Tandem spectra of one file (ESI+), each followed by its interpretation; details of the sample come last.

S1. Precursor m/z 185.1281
25-100%:
185.1277 [C9H17N2O2+ precursor] 117.9795 116.9718 115.9637 114.9561 86.0962 [C5H12N+ (loss of C4H5NO2)] 70.0651 [C4H8N+] 69.0698 [C5H9+]
5-25%:
140.1067 [C8H14NO+ (loss of CH3NO)] 98.9612
-> Ion formula probably C9H17N2O2+. Likely class: Carboxylic acids and derivatives. RT = 1.2 min.
Chance of each structure for C9H16N2O2 [M+H]+: 3-methyl-6-(2-methylpropyl)piperazine-2,5-dione, CC(C)CC1NC(=O)C(C)NC1=O, p=0.11; 3-[(2S)-Butan-2-yl]-6-methylpiperazine-2,5-dione, CCC(C)C1NC(=O)C(C)NC1=O, p=0.08; something else, p=0.81

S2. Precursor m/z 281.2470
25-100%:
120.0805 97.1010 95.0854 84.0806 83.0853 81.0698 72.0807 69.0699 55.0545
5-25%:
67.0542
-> Small ions: 97.1010 C7H13+, 95.0854 C7H11+, 83.0853 C6H11+, 81.0698 C6H9+, 72.0807 C4H10N+, 69.0699 C5H9+, 67.0542 C5H7+, 55.0545 C4H7+. No formula scored well. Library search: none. RT = 1.2 min

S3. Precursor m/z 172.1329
25-100%:
146.0599 128.1068 [C7H14NO+ (loss of C2H4O)] 128.0163 86.0963 [C5H12N+ (loss of C4H6O2)] 86.0057
5-25%:
132.1017 [C6H14NO2+ (loss of C3H4)] 132.0112 128.0704 [C6H10NO2+ (loss of C3H8)] 84.0806 [C5H10N+ (loss of C4H8O2)] 72.0807 [C4H10N+]
-> C9H18NO2+; most likely C9H17NO2 as [M+H]+. No structure assigned. A better scan would help confirm this. RT = 1.2 min

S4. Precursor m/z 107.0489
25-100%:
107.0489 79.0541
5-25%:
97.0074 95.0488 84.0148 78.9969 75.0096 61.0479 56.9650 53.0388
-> Ion formula C7H7O+; adduct and structure open. RT = 1.2 min

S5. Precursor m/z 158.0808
25-100%:
158.0810 [C7H12NO3+ precursor] 125.0023 112.1118 112.0755 [C6H10NO+ (loss of CH2O2)] 111.9681 106.9917 97.0075 84.0806 [C5H10N+ (loss of C2H2O3)] 78.9969 70.0651 [C4H8N+ (loss of C3H4O3)]
-> Ion formula C7H12NO3+; adduct and structure open. RT = 1.2 min

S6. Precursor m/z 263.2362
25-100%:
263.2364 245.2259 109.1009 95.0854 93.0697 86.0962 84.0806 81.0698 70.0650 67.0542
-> Losses from the precursor: H2O to 245.2259. Small ions: 109.1009 C8H13+, 95.0854 C7H11+, 93.0697 C7H9+, 81.0698 C6H9+, 67.0542 C5H7+. No formula scored well. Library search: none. RT = 1.3 min

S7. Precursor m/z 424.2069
25-100%:
220.1174 [C9H18NO5+] 188.0704 [C11H10NO2+] 146.0596 [C9H8NO+] 129.1021 [C6H13N2O+] 120.0807 [C8H10N+] 90.0548 [C3H8NO2+] 86.0963 [C5H12N+] 84.0806 [C5H10N+] 84.0442 [C4H6NO+] 70.0652 [C4H8N+]
-> Ion formula probably C20H30N3O7+. This spectrum alone may not be enough to confirm it. RT = 1.3 min.
Chance of each structure for C20H29N3O7 [M+H]+: Ile-Tyr-Glu, CCC(C)C(N)C(=O)NC(Cc1ccc(O)cc1)C(=O)NC(CCC(=O)O)C(=O)O, p=0.23; Leu-Tyr-Glu, CC(C)CC(N)C(=O)NC(Cc1ccc(O)cc1)C(=O)NC(CCC(=O)O)C(=O)O, p=0.04; something else, p=0.73

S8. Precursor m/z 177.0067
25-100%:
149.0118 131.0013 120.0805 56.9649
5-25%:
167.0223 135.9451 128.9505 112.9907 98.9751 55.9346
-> Likely calcium adduct ion: CaC4H9O5+. RT = 1.3 min

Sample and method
Species: Mus musculus
Acquired on: Q Exactive
Setting: jejunum
Method: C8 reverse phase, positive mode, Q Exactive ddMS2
Health: Chagas disease
Time: 12 days post infection
Distance from anus: 25 cm
Material: small intestine tissue
Treatment: Trypanosoma cruzi infection
Title: Mice GIMap Small-Intestine Positive
